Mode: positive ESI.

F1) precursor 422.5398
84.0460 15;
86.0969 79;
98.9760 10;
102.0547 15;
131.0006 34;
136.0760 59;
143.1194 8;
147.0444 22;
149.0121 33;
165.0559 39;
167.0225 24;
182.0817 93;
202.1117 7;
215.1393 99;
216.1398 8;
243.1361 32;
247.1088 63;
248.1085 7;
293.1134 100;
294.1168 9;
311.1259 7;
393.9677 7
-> Small ions: 136.0760 C8H10NO+, 102.0547 C4H8NO2+, 86.0969 C5H12N+. Often a marker: 136.0760 (tyrosine immonium), 86.0969 (leucine or isoleucine immonium); isomers are possible. tR 2.4 min.

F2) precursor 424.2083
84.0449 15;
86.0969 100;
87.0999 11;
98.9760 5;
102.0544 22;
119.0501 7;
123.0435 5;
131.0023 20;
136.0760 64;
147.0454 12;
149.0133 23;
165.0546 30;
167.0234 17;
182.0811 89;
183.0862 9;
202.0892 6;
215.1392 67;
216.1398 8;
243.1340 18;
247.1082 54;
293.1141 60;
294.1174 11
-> [M+H]+ of C20H29N3O7; a weak lead is Ile-Glu-Tyr, CCC(C)C(N)C(=O)NC(CCC(=O)O)C(=O)NC(Cc1ccc(O)cc1)C(=O)O or something close to it. Likely class: Polypeptides. tR 2.5 min.
Possible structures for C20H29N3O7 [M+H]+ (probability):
Ile-Glu-Tyr, CCC(C)C(N)C(=O)NC(CCC(=O)O)C(=O)NC(Cc1ccc(O)cc1)C(=O)O: 0.19
Leu-Glu-Tyr, CC(C)CC(N)C(=O)NC(CCC(=O)O)C(=O)NC(Cc1ccc(O)cc1)C(=O)O: 0.06
something else: 0.75
Assigned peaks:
m/z 293.1141 C14H17N2O5+
m/z 247.1082 C13H15N2O3+
m/z 243.1340 C11H19N2O4+
m/z 215.1392 C10H19N2O3+
m/z 182.0811 C9H12NO3+
m/z 165.0546 C9H9O3+
m/z 136.0760 C8H10NO+
m/z 123.0435 C7H7O2+
m/z 119.0501 C8H7O+
m/z 102.0544 C4H8NO2+
m/z 86.0969 C5H12N+
m/z 84.0449 C4H6NO+

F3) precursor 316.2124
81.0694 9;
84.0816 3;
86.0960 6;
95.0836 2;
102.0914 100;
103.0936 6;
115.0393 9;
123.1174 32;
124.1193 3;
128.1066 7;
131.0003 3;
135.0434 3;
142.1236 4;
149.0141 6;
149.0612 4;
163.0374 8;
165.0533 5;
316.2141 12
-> Ion C16H30NO5+, likely [M+H]+ of C16H29NO5; structure open. Likely class: Fatty Acyls. tR 2.3 min.
Possible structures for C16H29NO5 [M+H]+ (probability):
COC(=O)CCC(=O)OCCN1C(C)(C)CC(O)CC1(C)C: 0.11
CC1(C)CC(OC(=O)CCCC(=O)O)CC(C)(C)N1CCO (in silico): 0.03
COC(=O)CCC(=O)OC1CC(C)(C)N(CCO)C(C)(C)C1 (in silico): 0.03
something else: 0.83
Assigned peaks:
m/z 316.2141 C16H30NO5+ (precursor)
m/z 128.1066 C7H14NO+
m/z 123.1174 C9H15+
m/z 115.0393 C5H7O3+
m/z 102.0914 C5H12NO+
m/z 86.0960 C5H12N+
m/z 81.0694 C6H9+

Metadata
Source given for the study: food metagenome
Mass spectrometer: maXis
Study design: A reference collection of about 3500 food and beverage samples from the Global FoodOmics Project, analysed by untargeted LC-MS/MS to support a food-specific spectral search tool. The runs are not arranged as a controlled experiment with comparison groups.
Material: food and beverage
Method: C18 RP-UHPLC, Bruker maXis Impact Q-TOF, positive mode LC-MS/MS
Extract: ethanol
Data set: Global Foodomics dataset 3500
